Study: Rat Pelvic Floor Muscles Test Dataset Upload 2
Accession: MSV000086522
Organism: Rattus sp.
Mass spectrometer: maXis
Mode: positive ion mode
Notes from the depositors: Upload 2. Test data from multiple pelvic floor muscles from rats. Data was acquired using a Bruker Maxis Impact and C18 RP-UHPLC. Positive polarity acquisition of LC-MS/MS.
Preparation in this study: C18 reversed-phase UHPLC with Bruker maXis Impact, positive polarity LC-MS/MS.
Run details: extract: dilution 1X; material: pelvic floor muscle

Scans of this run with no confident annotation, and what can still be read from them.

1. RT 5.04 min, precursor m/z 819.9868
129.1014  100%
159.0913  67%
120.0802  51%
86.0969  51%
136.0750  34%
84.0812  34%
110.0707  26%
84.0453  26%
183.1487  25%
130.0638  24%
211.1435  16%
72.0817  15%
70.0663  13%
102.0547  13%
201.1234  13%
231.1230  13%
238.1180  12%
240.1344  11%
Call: Fragments with one fitting formula: 159.0913 C10H11N2+, 136.0750 C8H10NO+, 120.0802 C8H10N+, 110.0707 C5H8N3+, 102.0547 C4H8NO2+. Possible markers: 159.0913 (tryptophan immonium), 136.0750 (tyrosine immonium), 120.0802 (phenylalanine immonium).

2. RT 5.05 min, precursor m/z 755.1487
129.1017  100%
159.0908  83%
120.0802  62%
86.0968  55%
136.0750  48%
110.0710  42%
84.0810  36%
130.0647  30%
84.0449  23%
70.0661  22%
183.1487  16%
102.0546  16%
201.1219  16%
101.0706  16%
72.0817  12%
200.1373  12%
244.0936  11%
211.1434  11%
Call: Fragments with one fitting formula: 159.0908 C10H11N2+, 130.0647 C9H8N+, 129.1017 C6H13N2O+, 120.0802 C8H10N+, 110.0710 C5H8N3+, 102.0546 C4H8NO2+, 101.0706 C4H9N2O+, 86.0968 C5H12N+, 84.0810 C5H10N+. Possible markers: 159.0908 (tryptophan immonium), 130.0647 (indole methylene), 120.0802 (phenylalanine immonium).

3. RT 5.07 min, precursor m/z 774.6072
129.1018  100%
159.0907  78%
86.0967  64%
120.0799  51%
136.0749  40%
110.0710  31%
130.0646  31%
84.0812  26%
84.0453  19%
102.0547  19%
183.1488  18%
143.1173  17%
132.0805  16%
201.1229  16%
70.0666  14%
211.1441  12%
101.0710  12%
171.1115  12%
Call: Fragments with one fitting formula: 159.0907 C10H11N2+, 143.1173 C7H15N2O+, 132.0805 C9H10N+, 130.0646 C9H8N+, 129.1018 C6H13N2O+, 120.0799 C8H10N+, 110.0710 C5H8N3+, 102.0547 C4H8NO2+, 101.0710 C4H9N2O+, 86.0967 C5H12N+, 84.0812 C5H10N+. Possible markers: 159.0907 (tryptophan immonium), 130.0646 (indole methylene), 120.0799 (phenylalanine immonium).

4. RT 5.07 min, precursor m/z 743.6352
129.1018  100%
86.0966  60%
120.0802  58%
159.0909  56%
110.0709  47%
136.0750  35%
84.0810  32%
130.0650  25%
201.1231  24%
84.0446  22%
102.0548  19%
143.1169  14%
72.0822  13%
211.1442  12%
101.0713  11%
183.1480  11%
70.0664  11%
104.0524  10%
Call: Fragments with one fitting formula: 159.0909 C10H11N2+, 130.0650 C9H8N+, 129.1018 C6H13N2O+, 120.0802 C8H10N+, 110.0709 C5H8N3+, 102.0548 C4H8NO2+, 86.0966 C5H12N+, 84.0810 C5H10N+, 84.0446 C4H6NO+. Possible markers: 159.0909 (tryptophan immonium), 130.0650 (indole methylene), 120.0802 (phenylalanine immonium).

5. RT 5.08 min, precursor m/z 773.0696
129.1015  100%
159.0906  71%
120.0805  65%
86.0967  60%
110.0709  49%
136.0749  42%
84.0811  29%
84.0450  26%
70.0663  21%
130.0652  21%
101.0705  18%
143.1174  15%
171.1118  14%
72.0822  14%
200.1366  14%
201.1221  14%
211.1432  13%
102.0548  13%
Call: Fragments with one fitting formula: 159.0906 C10H11N2+, 143.1174 C7H15N2O+, 130.0652 C9H8N+, 120.0805 C8H10N+, 110.0709 C5H8N3+, 102.0548 C4H8NO2+, 101.0705 C4H9N2O+, 86.0967 C5H12N+, 84.0811 C5H10N+. Possible markers: 159.0906 (tryptophan immonium), 130.0652 (indole methylene), 120.0805 (phenylalanine immonium).

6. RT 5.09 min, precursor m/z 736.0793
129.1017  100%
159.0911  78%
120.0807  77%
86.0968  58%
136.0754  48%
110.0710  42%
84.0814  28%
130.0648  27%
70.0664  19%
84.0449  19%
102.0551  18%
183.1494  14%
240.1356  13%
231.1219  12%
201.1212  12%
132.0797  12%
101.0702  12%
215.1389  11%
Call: Fragments with one fitting formula: 159.0911 C10H11N2+, 136.0754 C8H10NO+, 130.0648 C9H8N+, 129.1017 C6H13N2O+, 120.0807 C8H10N+, 110.0710 C5H8N3+, 102.0551 C4H8NO2+, 101.0702 C4H9N2O+, 86.0968 C5H12N+. Possible markers: 159.0911 (tryptophan immonium), 136.0754 (tyrosine immonium), 130.0648 (indole methylene).

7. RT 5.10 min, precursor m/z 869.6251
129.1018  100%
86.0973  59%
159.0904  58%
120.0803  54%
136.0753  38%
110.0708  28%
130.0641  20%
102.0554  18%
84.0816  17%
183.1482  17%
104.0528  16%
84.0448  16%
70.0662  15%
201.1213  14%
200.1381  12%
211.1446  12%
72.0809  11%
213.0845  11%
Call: Fragments with one fitting formula: 136.0753 C8H10NO+, 130.0641 C9H8N+, 129.1018 C6H13N2O+, 120.0803 C8H10N+, 110.0708 C5H8N3+, 72.0809 C4H10N+. Possible markers: 136.0753 (tyrosine immonium), 130.0641 (indole methylene), 120.0803 (phenylalanine immonium).

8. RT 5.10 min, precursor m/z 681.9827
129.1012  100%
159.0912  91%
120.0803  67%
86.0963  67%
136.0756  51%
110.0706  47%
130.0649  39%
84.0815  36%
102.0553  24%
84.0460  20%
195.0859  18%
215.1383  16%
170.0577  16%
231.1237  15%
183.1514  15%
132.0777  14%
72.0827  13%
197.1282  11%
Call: Fragments with one fitting formula: 159.0912 C10H11N2+, 136.0756 C8H10NO+, 130.0649 C9H8N+, 120.0803 C8H10N+, 110.0706 C5H8N3+, 102.0553 C4H8NO2+, 86.0963 C5H12N+. Possible markers: 159.0912 (tryptophan immonium), 136.0756 (tyrosine immonium), 130.0649 (indole methylene).

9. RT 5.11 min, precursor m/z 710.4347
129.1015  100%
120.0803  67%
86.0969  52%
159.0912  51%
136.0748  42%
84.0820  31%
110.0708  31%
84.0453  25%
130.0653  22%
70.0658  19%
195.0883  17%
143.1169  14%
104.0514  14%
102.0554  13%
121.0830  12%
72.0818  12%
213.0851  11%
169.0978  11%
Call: Fragments with one fitting formula: 159.0912 C10H11N2+, 130.0653 C9H8N+, 120.0803 C8H10N+, 110.0708 C5H8N3+. Possible markers: 159.0912 (tryptophan immonium), 130.0653 (indole methylene), 120.0803 (phenylalanine immonium).

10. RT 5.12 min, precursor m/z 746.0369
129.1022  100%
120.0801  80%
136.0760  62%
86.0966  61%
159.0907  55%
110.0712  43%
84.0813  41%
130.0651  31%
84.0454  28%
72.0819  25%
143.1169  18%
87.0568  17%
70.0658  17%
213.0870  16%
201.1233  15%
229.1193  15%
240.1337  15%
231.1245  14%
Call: Fragments with one fitting formula: 159.0907 C10H11N2+, 130.0651 C9H8N+, 129.1022 C6H13N2O+, 120.0801 C8H10N+, 110.0712 C5H8N3+, 86.0966 C5H12N+. Possible markers: 159.0907 (tryptophan immonium), 130.0651 (indole methylene), 120.0801 (phenylalanine immonium).

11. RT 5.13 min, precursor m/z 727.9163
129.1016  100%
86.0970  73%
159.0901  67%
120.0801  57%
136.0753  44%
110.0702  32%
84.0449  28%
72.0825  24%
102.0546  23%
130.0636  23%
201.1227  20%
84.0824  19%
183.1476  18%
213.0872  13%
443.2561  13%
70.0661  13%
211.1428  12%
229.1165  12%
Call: Fragments with one fitting formula: 136.0753 C8H10NO+, 129.1016 C6H13N2O+, 120.0801 C8H10N+, 102.0546 C4H8NO2+. Possible markers: 136.0753 (tyrosine immonium), 120.0801 (phenylalanine immonium).

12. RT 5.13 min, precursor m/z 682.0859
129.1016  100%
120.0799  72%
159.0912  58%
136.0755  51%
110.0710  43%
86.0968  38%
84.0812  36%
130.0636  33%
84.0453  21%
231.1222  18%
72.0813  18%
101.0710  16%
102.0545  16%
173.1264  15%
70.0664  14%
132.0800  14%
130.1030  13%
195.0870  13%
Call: Fragments with one fitting formula: 159.0912 C10H11N2+, 136.0755 C8H10NO+, 132.0800 C9H10N+, 129.1016 C6H13N2O+, 120.0799 C8H10N+, 110.0710 C5H8N3+, 102.0545 C4H8NO2+, 101.0710 C4H9N2O+, 86.0968 C5H12N+. Possible markers: 159.0912 (tryptophan immonium), 136.0755 (tyrosine immonium), 120.0799 (phenylalanine immonium).

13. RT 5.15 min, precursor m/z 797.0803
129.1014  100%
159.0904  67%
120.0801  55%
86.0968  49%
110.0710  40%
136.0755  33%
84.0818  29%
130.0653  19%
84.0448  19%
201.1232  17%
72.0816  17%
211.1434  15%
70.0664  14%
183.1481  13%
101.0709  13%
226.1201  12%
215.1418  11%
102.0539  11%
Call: Fragments with one fitting formula: 136.0755 C8H10NO+, 130.0653 C9H8N+, 120.0801 C8H10N+, 110.0710 C5H8N3+, 101.0709 C4H9N2O+, 86.0968 C5H12N+, 84.0448 C4H6NO+. Possible markers: 136.0755 (tyrosine immonium), 130.0653 (indole methylene), 120.0801 (phenylalanine immonium).

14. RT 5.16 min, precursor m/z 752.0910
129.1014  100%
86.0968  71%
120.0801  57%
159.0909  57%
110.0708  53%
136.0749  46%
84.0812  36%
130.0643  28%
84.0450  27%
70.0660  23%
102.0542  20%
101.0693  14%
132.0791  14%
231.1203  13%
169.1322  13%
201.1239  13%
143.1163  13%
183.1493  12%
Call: Fragments with one fitting formula: 159.0909 C10H11N2+, 130.0643 C9H8N+, 120.0801 C8H10N+, 110.0708 C5H8N3+, 102.0542 C4H8NO2+, 86.0968 C5H12N+. Possible markers: 159.0909 (tryptophan immonium), 130.0643 (indole methylene), 120.0801 (phenylalanine immonium).

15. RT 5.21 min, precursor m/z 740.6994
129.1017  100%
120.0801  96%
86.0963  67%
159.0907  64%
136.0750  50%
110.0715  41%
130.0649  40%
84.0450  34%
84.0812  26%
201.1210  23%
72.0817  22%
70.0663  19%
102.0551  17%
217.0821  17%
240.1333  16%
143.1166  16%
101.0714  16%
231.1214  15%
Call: Ranked ion formulas (unconfirmed): C48H90N3O2+ (65% of fragment height). If C48H90N3O2+: fragment formulas: 159.0907 C10H11N2+, 143.1166 C7H15N2O+, 136.0750 C8H10NO+, 130.0649 C9H8N+, 129.1017 C6H13N2O+, 120.0801 C8H10N+, 110.0715 C5H8N3+, 102.0551 C4H8NO2+, 101.0714 C4H9N2O+, 86.0963 C5H12N+, 84.0812 C5H10N+, 84.0450 C4H6NO+.

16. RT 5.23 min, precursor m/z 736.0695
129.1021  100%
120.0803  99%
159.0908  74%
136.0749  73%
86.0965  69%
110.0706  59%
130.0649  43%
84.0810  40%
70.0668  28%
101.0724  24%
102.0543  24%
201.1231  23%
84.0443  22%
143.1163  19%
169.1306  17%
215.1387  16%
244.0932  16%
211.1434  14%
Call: Fragments with one fitting formula: 159.0908 C10H11N2+, 130.0649 C9H8N+, 129.1021 C6H13N2O+, 120.0803 C8H10N+, 110.0706 C5H8N3+, 102.0543 C4H8NO2+, 86.0965 C5H12N+, 84.0810 C5H10N+, 84.0443 C4H6NO+. Possible markers: 159.0908 (tryptophan immonium), 130.0649 (indole methylene), 120.0803 (phenylalanine immonium).

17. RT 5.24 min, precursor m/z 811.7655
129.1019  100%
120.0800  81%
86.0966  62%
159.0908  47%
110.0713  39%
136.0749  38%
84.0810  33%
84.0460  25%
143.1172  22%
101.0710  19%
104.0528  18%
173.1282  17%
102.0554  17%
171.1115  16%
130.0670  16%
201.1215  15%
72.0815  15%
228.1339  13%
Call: Fragments with one fitting formula: 173.1282 C8H17N2O2+, 159.0908 C10H11N2+, 143.1172 C7H15N2O+, 129.1019 C6H13N2O+, 120.0800 C8H10N+, 110.0713 C5H8N3+, 101.0710 C4H9N2O+, 86.0966 C5H12N+, 84.0810 C5H10N+. Possible markers: 159.0908 (tryptophan immonium), 120.0800 (phenylalanine immonium), 110.0713 (histidine immonium).

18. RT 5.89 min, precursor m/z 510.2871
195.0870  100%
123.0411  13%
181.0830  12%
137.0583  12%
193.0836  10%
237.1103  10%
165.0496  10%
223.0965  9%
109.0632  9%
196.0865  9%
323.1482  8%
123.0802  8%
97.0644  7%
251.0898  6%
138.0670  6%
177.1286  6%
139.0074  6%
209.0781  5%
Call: Fragments with one fitting formula: 123.0802 C8H11O+, 97.0644 C6H9O+.

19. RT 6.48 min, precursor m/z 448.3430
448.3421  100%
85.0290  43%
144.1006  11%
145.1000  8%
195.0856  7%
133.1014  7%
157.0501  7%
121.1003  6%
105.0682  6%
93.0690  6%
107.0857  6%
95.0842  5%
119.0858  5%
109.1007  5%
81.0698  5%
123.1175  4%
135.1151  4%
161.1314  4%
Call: Fragments with one fitting formula: 161.1314 C12H17+, 157.0501 C8H5N4+, 133.1014 C10H13+, 121.1003 C9H13+, 119.0858 C9H11+, 109.1007 C8H13+, 107.0857 C8H11+, 93.0690 C7H9+, 81.0698 C6H9+.

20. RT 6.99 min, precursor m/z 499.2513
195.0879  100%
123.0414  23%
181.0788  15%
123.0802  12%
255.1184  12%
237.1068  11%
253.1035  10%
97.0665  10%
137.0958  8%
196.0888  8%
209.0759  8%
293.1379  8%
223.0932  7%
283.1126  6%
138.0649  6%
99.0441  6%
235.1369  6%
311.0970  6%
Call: Fragments with one fitting formula: 137.0958 C9H13O+, 123.0802 C8H11O+, 99.0441 C5H7O2+.

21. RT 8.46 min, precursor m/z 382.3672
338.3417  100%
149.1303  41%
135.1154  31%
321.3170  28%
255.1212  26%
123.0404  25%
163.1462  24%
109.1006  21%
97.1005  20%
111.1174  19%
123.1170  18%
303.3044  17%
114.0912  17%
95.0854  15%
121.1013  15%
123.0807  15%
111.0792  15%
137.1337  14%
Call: Fragments with one fitting formula: 123.1170 C9H15+, 123.0807 C8H11O+, 121.1013 C9H13+, 114.0912 C6H12NO+, 109.1006 C8H13+, 97.1005 C7H13+, 95.0854 C7H11+.

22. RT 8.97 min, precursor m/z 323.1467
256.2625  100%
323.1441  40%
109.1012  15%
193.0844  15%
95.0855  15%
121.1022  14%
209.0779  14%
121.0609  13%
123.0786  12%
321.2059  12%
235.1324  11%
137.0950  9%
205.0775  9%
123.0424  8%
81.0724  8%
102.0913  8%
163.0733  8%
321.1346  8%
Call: Tentative composition C16H20N4NaO2+.

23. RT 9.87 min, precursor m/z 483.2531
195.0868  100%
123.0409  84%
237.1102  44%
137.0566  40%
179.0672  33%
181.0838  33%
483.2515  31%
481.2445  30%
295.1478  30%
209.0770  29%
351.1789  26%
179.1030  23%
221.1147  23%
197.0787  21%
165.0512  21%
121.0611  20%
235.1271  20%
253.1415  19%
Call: No confident match or formula.

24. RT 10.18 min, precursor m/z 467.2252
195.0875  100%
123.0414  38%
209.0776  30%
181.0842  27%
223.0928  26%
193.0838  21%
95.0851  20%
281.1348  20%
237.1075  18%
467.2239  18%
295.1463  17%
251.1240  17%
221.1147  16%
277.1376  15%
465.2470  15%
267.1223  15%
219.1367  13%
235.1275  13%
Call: Fragments with one fitting formula: 95.0851 C7H11+.

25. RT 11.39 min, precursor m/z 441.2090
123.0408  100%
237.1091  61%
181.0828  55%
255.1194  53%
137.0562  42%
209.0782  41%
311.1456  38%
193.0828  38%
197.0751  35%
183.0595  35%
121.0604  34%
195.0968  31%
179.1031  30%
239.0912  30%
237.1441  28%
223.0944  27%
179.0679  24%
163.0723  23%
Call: Unassigned.
